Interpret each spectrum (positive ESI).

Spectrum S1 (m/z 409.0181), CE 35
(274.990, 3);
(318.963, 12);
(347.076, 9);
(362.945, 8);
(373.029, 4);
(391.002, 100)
[M+H]+ of C16H12N2O7S2, probably C.I. Acid Orange 10, O=S(=O)(O)c1cc(S(=O)(=O)O)c2c(N=Nc3ccccc3)c(O)ccc2c1. It comes off at 627 s.
Peak assignments: 391.002 = C16H11N2O6S2+
Possible structures for C16H12N2O7S2 [M+H]+ (probability): 0.82 C.I. Acid Orange 10, O=S(=O)(O)c1cc(S(=O)(=O)O)c2c(N=Nc3ccccc3)c(O)ccc2c1; 0.18 other

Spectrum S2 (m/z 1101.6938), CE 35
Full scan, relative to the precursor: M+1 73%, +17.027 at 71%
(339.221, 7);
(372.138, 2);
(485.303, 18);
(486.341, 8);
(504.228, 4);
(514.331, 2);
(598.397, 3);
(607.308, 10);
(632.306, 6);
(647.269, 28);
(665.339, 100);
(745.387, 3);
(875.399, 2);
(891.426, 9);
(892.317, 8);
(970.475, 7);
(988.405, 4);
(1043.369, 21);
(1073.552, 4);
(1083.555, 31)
Tentatively Aureobasidin A, CCC(C)C1NC(=O)C2CCCN2C(=O)C(Cc2ccccc2)N(C)C(=O)C(Cc2ccccc2)NC(=O)C(C(C)C)N(C)C(=O)C(C(C)CC)OC(=O)C(C(C)(C)O)N(C)C(=O)C(CC(C)C)NC(=O)C(C(C)C)N(C)C1=O or a related isomer (C60H92N8O11, [M+H]+). It comes off at 627 s.
Possible structures for C60H92N8O11 [M+H]+ (probability): 0.57 Aureobasidin A, CCC(C)C1NC(=O)C2CCCN2C(=O)C(Cc2ccccc2)N(C)C(=O)C(Cc2ccccc2)NC(=O)C(C(C)C)N(C)C(=O)C(C(C)CC)OC(=O)C(C(C)(C)O)N(C)C(=O)C(CC(C)C)NC(=O)C(C(C)C)N(C)C1=O; 0.43 other

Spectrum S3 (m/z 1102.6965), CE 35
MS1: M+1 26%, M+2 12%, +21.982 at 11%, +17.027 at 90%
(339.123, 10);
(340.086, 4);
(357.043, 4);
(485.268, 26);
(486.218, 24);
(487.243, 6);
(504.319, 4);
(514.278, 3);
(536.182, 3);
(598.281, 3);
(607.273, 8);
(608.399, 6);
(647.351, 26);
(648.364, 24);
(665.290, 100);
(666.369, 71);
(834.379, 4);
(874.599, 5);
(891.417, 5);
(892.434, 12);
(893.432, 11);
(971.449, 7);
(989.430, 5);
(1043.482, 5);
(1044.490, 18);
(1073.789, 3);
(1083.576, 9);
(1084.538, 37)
Tentatively Aureobasidin A, CCC(C)C1NC(=O)C2CCCN2C(=O)C(Cc2ccccc2)N(C)C(=O)C(Cc2ccccc2)NC(=O)C(C(C)C)N(C)C(=O)C(C(C)CC)OC(=O)C(C(C)(C)O)N(C)C(=O)C(CC(C)C)NC(=O)C(C(C)C)N(C)C1=O or a related isomer (C60H92N8O11, [M+H]+). The selected precursor is its M+1 isotope peak. It comes off at 650 s.

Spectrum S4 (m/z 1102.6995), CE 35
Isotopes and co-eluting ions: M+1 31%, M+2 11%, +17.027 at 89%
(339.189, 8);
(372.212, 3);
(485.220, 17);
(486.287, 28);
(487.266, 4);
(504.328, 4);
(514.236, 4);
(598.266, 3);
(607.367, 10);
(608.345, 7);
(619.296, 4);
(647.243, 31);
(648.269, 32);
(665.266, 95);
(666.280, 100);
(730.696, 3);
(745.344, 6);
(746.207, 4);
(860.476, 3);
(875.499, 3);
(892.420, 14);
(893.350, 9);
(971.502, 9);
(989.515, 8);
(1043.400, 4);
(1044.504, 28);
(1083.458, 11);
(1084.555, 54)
Tentatively Aureobasidin A, CCC(C)C1NC(=O)C2CCCN2C(=O)C(Cc2ccccc2)N(C)C(=O)C(Cc2ccccc2)NC(=O)C(C(C)C)N(C)C(=O)C(C(C)CC)OC(=O)C(C(C)(C)O)N(C)C(=O)C(CC(C)C)NC(=O)C(C(C)C)N(C)C1=O or a related isomer (C60H92N8O11, [M+H]+). The selected precursor is its M+1 isotope peak. It comes off at 655 s.

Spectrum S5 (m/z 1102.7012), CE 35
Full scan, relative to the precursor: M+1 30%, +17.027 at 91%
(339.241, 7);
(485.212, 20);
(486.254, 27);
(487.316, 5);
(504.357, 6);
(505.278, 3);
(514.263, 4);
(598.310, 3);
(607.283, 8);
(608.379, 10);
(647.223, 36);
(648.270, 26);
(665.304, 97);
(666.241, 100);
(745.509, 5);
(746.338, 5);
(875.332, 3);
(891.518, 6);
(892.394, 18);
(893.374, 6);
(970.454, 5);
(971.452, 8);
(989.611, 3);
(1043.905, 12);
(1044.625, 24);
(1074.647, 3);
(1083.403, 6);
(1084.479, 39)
Tentatively Aureobasidin A, CCC(C)C1NC(=O)C2CCCN2C(=O)C(Cc2ccccc2)N(C)C(=O)C(Cc2ccccc2)NC(=O)C(C(C)C)N(C)C(=O)C(C(C)CC)OC(=O)C(C(C)(C)O)N(C)C(=O)C(CC(C)C)NC(=O)C(C(C)C)N(C)C1=O or a related isomer (C60H92N8O11, [M+H]+). The selected precursor is its M+1 isotope peak. It comes off at 657 s.

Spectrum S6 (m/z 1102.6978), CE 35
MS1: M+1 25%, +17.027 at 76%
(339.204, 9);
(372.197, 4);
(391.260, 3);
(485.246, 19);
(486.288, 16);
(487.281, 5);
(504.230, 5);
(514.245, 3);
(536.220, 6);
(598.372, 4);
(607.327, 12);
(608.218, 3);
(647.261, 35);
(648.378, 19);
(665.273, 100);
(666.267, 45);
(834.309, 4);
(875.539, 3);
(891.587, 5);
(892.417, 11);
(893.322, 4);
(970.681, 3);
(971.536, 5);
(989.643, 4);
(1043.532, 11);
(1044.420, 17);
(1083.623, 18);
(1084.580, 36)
Tentatively Aureobasidin A, CCC(C)C1NC(=O)C2CCCN2C(=O)C(Cc2ccccc2)N(C)C(=O)C(Cc2ccccc2)NC(=O)C(C(C)C)N(C)C(=O)C(C(C)CC)OC(=O)C(C(C)(C)O)N(C)C(=O)C(CC(C)C)NC(=O)C(C(C)C)N(C)C1=O or a related isomer (C60H92N8O11, [M+H]+). The selected precursor is its M+1 isotope peak. It comes off at 660 s.

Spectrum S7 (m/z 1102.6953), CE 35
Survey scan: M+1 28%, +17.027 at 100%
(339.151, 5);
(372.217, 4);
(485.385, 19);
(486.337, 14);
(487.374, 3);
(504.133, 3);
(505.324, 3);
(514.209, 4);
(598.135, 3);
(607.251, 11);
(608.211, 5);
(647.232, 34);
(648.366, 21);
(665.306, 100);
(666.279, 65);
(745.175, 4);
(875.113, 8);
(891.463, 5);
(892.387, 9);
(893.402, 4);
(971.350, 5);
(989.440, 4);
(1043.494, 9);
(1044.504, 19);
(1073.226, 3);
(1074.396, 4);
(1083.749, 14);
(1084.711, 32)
Tentatively Aureobasidin A, CCC(C)C1NC(=O)C2CCCN2C(=O)C(Cc2ccccc2)N(C)C(=O)C(Cc2ccccc2)NC(=O)C(C(C)C)N(C)C(=O)C(C(C)CC)OC(=O)C(C(C)(C)O)N(C)C(=O)C(CC(C)C)NC(=O)C(C(C)C)N(C)C1=O or a related isomer (C60H92N8O11, [M+H]+). The selected precursor is its M+1 isotope peak. It comes off at 662 s.

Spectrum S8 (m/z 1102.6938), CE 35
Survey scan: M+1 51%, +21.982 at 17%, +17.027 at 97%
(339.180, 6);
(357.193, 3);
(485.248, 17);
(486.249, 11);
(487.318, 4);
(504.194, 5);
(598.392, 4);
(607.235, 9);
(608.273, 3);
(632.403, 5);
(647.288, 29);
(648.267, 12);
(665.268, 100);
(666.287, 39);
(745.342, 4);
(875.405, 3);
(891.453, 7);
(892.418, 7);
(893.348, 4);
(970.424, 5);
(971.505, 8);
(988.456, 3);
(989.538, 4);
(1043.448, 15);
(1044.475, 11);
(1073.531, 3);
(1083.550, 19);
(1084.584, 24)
Tentatively Aureobasidin A, CCC(C)C1NC(=O)C2CCCN2C(=O)C(Cc2ccccc2)N(C)C(=O)C(Cc2ccccc2)NC(=O)C(C(C)C)N(C)C(=O)C(C(C)CC)OC(=O)C(C(C)(C)O)N(C)C(=O)C(CC(C)C)NC(=O)C(C(C)C)N(C)C1=O or a related isomer (C60H92N8O11, [M+H]+). The selected precursor is its M+1 isotope peak. It comes off at 664 s.

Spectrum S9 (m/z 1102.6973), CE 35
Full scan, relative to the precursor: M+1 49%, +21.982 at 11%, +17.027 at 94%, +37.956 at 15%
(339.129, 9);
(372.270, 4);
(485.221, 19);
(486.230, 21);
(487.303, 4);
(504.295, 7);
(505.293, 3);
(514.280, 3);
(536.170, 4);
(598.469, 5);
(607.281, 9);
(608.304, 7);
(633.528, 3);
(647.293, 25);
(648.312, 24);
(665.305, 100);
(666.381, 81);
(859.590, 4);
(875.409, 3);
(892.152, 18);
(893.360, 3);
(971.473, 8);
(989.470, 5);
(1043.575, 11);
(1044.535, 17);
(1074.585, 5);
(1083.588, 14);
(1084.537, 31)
Tentatively Aureobasidin A, CCC(C)C1NC(=O)C2CCCN2C(=O)C(Cc2ccccc2)N(C)C(=O)C(Cc2ccccc2)NC(=O)C(C(C)C)N(C)C(=O)C(C(C)CC)OC(=O)C(C(C)(C)O)N(C)C(=O)C(CC(C)C)NC(=O)C(C(C)C)N(C)C1=O or a related isomer (C60H92N8O11, [M+H]+). The selected precursor is its M+1 isotope peak. It comes off at 666 s.

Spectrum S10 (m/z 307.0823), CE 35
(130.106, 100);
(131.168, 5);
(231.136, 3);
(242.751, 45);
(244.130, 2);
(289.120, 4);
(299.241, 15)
Reads as multiply charged ion. This ion alone may not settle the call. It comes off at 670 s.

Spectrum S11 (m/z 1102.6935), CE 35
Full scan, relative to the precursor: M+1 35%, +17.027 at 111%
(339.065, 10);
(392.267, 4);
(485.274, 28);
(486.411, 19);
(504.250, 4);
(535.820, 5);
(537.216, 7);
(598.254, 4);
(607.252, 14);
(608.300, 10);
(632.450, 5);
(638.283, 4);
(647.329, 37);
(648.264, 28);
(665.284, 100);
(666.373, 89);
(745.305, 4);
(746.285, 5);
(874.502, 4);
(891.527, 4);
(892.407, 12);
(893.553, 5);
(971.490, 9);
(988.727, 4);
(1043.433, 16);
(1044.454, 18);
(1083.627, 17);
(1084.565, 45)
Tentatively Aureobasidin A, CCC(C)C1NC(=O)C2CCCN2C(=O)C(Cc2ccccc2)N(C)C(=O)C(Cc2ccccc2)NC(=O)C(C(C)C)N(C)C(=O)C(C(C)CC)OC(=O)C(C(C)(C)O)N(C)C(=O)C(CC(C)C)NC(=O)C(C(C)C)N(C)C1=O or a related isomer (C60H92N8O11, [M+H]+). The selected precursor is its M+1 isotope peak. It comes off at 670 s.

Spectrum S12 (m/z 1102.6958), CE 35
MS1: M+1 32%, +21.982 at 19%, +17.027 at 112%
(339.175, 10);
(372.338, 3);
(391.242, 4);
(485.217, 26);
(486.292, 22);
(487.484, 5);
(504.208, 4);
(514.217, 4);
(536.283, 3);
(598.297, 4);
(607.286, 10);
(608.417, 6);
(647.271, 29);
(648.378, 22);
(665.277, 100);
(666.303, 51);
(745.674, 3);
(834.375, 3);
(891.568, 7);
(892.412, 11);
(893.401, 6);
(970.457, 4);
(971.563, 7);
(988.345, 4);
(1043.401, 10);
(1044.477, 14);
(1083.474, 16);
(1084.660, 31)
Tentatively Aureobasidin A, CCC(C)C1NC(=O)C2CCCN2C(=O)C(Cc2ccccc2)N(C)C(=O)C(Cc2ccccc2)NC(=O)C(C(C)C)N(C)C(=O)C(C(C)CC)OC(=O)C(C(C)(C)O)N(C)C(=O)C(CC(C)C)NC(=O)C(C(C)C)N(C)C1=O or a related isomer (C60H92N8O11, [M+H]+). The selected precursor is its M+1 isotope peak. It comes off at 672 s.

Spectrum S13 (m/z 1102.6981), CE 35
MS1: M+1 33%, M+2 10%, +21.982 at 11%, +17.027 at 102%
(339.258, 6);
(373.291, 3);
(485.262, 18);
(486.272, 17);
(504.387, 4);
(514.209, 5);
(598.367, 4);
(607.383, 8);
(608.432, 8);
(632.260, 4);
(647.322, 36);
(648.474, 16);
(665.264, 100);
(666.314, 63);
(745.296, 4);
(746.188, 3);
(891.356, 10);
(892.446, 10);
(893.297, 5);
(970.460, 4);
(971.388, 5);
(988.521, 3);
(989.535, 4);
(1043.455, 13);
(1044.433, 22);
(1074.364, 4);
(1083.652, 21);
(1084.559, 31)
Tentatively Aureobasidin A, CCC(C)C1NC(=O)C2CCCN2C(=O)C(Cc2ccccc2)N(C)C(=O)C(Cc2ccccc2)NC(=O)C(C(C)C)N(C)C(=O)C(C(C)CC)OC(=O)C(C(C)(C)O)N(C)C(=O)C(CC(C)C)NC(=O)C(C(C)C)N(C)C1=O or a related isomer (C60H92N8O11, [M+H]+). The selected precursor is its M+1 isotope peak. It comes off at 675 s.

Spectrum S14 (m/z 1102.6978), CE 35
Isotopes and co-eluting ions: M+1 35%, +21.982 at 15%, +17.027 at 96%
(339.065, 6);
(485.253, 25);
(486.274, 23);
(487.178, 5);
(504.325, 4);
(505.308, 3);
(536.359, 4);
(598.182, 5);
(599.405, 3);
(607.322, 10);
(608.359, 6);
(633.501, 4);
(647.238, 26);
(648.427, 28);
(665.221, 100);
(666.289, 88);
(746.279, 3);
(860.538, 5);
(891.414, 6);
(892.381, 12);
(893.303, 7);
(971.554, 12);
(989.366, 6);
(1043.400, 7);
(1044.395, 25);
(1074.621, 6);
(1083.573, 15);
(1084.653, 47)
Tentatively Aureobasidin A, CCC(C)C1NC(=O)C2CCCN2C(=O)C(Cc2ccccc2)N(C)C(=O)C(Cc2ccccc2)NC(=O)C(C(C)C)N(C)C(=O)C(C(C)CC)OC(=O)C(C(C)(C)O)N(C)C(=O)C(CC(C)C)NC(=O)C(C(C)C)N(C)C1=O or a related isomer (C60H92N8O11, [M+H]+). The selected precursor is its M+1 isotope peak. It comes off at 678 s.

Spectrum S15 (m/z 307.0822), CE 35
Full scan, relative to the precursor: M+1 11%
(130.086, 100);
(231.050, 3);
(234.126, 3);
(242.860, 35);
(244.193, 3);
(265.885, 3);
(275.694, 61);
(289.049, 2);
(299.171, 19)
Reads as multiply charged ion. This ion alone may not settle the call. It comes off at 680 s.

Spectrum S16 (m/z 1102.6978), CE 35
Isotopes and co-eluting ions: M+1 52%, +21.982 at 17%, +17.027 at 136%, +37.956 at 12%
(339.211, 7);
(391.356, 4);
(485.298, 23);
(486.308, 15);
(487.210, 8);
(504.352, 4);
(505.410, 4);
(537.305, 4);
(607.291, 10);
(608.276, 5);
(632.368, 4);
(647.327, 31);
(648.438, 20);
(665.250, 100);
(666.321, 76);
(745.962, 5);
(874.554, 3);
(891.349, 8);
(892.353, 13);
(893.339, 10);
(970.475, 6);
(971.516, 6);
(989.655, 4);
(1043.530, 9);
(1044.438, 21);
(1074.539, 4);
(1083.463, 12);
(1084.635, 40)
Tentatively Aureobasidin A, CCC(C)C1NC(=O)C2CCCN2C(=O)C(Cc2ccccc2)N(C)C(=O)C(Cc2ccccc2)NC(=O)C(C(C)C)N(C)C(=O)C(C(C)CC)OC(=O)C(C(C)(C)O)N(C)C(=O)C(CC(C)C)NC(=O)C(C(C)C)N(C)C1=O or a related isomer (C60H92N8O11, [M+H]+). The selected precursor is its M+1 isotope peak. It comes off at 682 s.

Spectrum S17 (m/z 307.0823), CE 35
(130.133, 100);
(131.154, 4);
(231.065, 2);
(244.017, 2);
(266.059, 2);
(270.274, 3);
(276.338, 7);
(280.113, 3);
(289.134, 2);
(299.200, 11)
Reads as multiply charged ion. This ion alone may not settle the call. It comes off at 682 s.

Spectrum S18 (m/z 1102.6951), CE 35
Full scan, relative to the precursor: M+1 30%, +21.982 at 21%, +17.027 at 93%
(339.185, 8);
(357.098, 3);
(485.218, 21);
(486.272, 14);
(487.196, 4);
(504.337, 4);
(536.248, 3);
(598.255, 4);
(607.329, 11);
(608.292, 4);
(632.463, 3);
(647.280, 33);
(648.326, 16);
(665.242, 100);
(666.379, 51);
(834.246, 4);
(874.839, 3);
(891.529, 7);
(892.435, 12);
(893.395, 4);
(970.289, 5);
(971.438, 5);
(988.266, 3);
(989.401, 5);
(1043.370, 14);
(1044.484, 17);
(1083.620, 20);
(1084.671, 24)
Tentatively Aureobasidin A, CCC(C)C1NC(=O)C2CCCN2C(=O)C(Cc2ccccc2)N(C)C(=O)C(Cc2ccccc2)NC(=O)C(C(C)C)N(C)C(=O)C(C(C)CC)OC(=O)C(C(C)(C)O)N(C)C(=O)C(CC(C)C)NC(=O)C(C(C)C)N(C)C1=O or a related isomer (C60H92N8O11, [M+H]+). The selected precursor is its M+1 isotope peak. It comes off at 684 s.

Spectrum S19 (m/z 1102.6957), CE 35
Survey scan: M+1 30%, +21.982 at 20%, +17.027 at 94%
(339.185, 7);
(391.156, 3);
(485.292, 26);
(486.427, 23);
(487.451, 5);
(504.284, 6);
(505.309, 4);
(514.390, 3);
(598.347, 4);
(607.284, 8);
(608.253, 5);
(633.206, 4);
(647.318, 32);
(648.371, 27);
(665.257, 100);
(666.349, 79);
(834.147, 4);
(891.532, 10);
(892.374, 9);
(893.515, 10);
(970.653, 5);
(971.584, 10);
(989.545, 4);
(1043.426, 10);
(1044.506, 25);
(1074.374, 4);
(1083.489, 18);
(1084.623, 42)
Tentatively Aureobasidin A, CCC(C)C1NC(=O)C2CCCN2C(=O)C(Cc2ccccc2)N(C)C(=O)C(Cc2ccccc2)NC(=O)C(C(C)C)N(C)C(=O)C(C(C)CC)OC(=O)C(C(C)(C)O)N(C)C(=O)C(CC(C)C)NC(=O)C(C(C)C)N(C)C1=O or a related isomer (C60H92N8O11, [M+H]+). The selected precursor is its M+1 isotope peak. It comes off at 686 s.

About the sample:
Source given for the study: Brassica oleracea var. capitata
Mass spectrometer: LTQ-FT (Thermo Fisher Scientific)
Run details: cultivar: Teruyoshi; organism: Brassica oleracea var. capitata; tissue: leaf
Dataset: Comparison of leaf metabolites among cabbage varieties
